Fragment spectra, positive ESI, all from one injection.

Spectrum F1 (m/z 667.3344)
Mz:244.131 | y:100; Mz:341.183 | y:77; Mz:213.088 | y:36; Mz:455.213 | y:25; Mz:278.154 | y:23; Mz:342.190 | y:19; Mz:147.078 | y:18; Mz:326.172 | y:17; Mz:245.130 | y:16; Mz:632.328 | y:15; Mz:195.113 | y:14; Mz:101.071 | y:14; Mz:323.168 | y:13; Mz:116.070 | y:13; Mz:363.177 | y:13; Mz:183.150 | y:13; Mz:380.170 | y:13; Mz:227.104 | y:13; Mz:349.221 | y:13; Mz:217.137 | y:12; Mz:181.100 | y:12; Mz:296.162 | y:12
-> Fragments with one fitting formula: 116.070 C5H10NO2+, 101.071 C4H9N2O+. RT 281 s.

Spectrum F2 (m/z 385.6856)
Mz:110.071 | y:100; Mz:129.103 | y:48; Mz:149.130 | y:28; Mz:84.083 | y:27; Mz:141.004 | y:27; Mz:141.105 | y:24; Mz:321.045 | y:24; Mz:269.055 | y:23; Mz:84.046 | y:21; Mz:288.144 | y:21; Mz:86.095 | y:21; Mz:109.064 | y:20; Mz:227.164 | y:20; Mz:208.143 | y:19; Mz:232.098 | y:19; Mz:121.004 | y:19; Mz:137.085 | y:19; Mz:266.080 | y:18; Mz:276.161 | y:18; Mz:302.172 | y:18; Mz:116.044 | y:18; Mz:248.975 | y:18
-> Fragments with one fitting formula: 86.095 C5H12N+, 84.083 C5H10N+, 84.046 C4H6NO+. Possible markers: 86.095 (leucine or isoleucine immonium), 84.083 (lysine or pipecolate immonium), 84.046 (glutamate or glutamine fragment). RT 309 s.

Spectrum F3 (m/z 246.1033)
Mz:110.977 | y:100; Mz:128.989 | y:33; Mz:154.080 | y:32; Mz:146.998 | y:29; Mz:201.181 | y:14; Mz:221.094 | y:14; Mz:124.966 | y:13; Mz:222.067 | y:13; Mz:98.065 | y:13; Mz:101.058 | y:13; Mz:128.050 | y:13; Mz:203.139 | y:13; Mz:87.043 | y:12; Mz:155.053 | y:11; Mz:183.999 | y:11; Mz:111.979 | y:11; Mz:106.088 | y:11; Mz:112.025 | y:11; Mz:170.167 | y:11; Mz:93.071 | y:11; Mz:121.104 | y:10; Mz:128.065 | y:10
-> Fragments with one fitting formula: 93.071 C7H9+, 87.043 C4H7O2+. RT 354 s.

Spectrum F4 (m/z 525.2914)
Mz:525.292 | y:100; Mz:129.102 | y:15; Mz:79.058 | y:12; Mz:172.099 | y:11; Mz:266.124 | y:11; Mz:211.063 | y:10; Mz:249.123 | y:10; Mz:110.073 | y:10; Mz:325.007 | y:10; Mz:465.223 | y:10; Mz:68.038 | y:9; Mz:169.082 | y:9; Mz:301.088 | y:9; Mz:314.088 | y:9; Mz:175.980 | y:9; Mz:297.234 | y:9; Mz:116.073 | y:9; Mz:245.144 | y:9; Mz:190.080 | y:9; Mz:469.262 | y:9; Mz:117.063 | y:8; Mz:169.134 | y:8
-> Best ion formula, uncertain: C23H46N2O9P+. This ion alone may not settle the call. Estimated probability 0.52. RT 361 s.
Annotated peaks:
129.102 C6H13N2O+
169.082 C4H13N2O5+
169.134 C9H17N2O+
465.223 C21H38O9P+ (C2H8N2 lost)
469.262 C20H42N2O8P+ (C3H4O lost)
525.292 C23H46N2O9P+ (precursor)

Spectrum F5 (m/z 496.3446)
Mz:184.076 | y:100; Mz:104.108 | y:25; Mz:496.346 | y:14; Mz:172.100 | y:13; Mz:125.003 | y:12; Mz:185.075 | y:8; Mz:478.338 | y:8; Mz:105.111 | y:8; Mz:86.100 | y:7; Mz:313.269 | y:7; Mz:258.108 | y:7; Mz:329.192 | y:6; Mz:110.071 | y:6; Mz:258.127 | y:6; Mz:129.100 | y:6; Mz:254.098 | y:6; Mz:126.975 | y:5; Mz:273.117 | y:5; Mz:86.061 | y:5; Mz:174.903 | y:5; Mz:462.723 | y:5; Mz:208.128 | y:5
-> Composition C24H51NO7P+; not identified further. A better scan would help confirm this. Estimated probability 0.95. RT 397 s.
Annotated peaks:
86.061 C4H8NO+
104.108 C5H14NO+
184.076 C12H10NO+
258.108 C8H21NO6P+
496.346 C24H51NO7P+ (precursor)

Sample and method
Source given for the study: environmental samples
MS platform: maXis
Preparation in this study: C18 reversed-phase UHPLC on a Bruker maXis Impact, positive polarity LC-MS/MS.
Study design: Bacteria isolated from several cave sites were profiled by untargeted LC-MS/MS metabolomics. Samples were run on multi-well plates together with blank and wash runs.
Setting: cave
Material: bacterial isolate
Dataset: Cave Bacteria Metabolic Profiling
